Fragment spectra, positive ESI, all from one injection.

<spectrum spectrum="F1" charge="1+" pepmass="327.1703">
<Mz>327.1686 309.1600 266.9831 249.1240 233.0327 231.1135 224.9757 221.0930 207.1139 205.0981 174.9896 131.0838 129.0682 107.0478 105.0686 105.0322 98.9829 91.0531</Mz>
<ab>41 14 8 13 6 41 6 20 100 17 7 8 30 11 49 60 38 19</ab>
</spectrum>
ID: Best ion formula, uncertain: C19H23N2O3+. A better scan would help confirm this. It comes off at 1034 s.

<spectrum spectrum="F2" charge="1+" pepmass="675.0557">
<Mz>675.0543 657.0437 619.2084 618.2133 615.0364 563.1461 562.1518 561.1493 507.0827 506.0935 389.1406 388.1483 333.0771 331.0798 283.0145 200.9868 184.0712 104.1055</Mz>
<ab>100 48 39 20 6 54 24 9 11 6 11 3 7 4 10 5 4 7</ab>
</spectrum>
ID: Losses from the precursor: H2O to 657.0437, C2H4O2 to 615.0364. It comes off at 1158 s.

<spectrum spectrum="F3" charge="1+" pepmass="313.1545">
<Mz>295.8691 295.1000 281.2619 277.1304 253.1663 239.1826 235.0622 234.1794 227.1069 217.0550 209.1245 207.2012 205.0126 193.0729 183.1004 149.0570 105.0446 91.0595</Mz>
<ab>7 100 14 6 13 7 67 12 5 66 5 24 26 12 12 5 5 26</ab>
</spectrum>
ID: Best ion formula, uncertain: C18H21N2O3+. Much of the strong signal is not assigned to this ion. It comes off at 1023 s.

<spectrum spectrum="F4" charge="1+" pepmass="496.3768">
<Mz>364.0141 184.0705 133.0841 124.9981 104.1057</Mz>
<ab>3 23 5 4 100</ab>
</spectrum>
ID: Best ion formula, uncertain: C25H55NO6P+. A better scan would help confirm this. It comes off at 1436 s.

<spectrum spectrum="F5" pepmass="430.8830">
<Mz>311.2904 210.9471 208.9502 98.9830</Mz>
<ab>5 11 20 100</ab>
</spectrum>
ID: Reads as inorganic or metal-containing ion. It comes off at 1364 s.

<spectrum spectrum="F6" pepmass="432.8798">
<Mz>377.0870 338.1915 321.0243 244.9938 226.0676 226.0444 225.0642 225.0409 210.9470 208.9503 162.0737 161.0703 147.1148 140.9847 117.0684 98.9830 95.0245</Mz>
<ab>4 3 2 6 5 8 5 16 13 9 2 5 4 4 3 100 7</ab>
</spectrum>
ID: Reads as inorganic or metal-containing ion. It comes off at 1100 s.

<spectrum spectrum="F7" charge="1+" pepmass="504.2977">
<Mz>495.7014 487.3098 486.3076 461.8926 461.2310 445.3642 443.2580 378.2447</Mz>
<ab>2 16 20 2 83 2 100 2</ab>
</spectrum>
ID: [M+H]+ of C29H37N5O3; best candidate, uncertain: Filibuvir, CCc1cc(CCC2(C3CCCC3)CC(O)=C(Cc3nc4nc(C)cc(C)n4n3)C(=O)O2)cc(CC)n1. Much of the strong signal is not assigned to this ion. It comes off at 1482 s.

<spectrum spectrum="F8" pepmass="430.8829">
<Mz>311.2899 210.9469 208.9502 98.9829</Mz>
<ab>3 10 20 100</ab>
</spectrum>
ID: Reads as inorganic or metal-containing ion. It comes off at 1058 s.

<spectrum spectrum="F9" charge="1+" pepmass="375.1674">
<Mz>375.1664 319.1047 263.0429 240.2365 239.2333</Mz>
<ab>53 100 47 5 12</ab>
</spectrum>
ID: Losses from the precursor: C4H8 to 319.1047. It comes off at 1062 s.

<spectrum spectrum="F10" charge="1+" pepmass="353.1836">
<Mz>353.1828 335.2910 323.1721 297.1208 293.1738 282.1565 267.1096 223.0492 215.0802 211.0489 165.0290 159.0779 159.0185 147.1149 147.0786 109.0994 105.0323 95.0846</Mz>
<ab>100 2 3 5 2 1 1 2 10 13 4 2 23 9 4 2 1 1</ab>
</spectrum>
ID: Losses from the precursor: CH2O to 323.1721, C4H8 to 297.1208. It comes off at 1246 s.

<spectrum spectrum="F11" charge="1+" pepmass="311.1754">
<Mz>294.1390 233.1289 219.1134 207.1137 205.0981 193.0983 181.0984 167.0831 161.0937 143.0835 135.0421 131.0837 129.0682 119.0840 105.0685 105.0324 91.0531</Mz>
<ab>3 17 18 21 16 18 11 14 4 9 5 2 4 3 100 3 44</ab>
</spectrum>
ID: Best ion formula, uncertain: C19H23N2O2+. A better scan would help confirm this. It comes off at 1086 s.

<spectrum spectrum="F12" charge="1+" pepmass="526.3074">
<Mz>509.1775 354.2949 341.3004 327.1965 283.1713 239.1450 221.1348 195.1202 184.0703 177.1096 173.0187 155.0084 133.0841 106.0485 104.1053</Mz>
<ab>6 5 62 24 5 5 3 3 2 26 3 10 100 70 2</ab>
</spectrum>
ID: Best ion formula, uncertain: C33H40N3O3+. A better scan would help confirm this. It comes off at 1233 s.

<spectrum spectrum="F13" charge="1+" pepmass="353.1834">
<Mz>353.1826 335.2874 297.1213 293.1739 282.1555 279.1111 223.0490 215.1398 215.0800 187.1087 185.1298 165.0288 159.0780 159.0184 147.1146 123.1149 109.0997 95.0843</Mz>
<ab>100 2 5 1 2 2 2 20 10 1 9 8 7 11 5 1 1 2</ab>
<label>"precursor" "" "C15H18N2NaO3+" "" "" "C15H16N2NaO2+" "C11H8N2NaO2+" "" "C10H12N2NaO2+" "" "" "C7H5N2O3+" "C9H12NaO+" "" "" "" "" ""</label>
</spectrum>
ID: Best ion formula, uncertain: C19H26N2NaO3+. It comes off at 1311 s.
Structure candidates for C19H26N2O3 [M+Na]+, most likely first: 0.32 Isoxaprolol, Cc1cc(C=Cc2ccccc2OCC(O)CNC(C)(C)C)on1; 0.05 COc1cccc2c1ccn2CCC(=O)NC1CCOC(C)(C)C1; 0.63 none of these

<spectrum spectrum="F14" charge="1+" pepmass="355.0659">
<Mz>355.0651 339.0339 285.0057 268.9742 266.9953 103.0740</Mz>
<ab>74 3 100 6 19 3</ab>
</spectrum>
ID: Reads as siloxane background ion. It comes off at 1330 s.

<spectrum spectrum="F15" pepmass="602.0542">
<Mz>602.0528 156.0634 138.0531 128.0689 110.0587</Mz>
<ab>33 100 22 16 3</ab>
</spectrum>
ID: Unassigned. It comes off at 1124 s.

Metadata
Organism or sample type: Homo sapiens
Acquired on: LTQ Orbitrap Velos
Preparation in this study: MPLEx chloroform/methanol extraction of cell monolayers; lipid (organic) phase analysed by LC-MS/MS on an LTQ Orbitrap Velos, positive mode, C18 (HSST3) column.
Treatment: pandemic H1N1 influenza virus (Cal04)
Strain: Calu-3
Method: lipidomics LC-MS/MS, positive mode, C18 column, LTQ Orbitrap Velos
Time: 0 h
Material: cultured lung cells, lipid extract
Extract: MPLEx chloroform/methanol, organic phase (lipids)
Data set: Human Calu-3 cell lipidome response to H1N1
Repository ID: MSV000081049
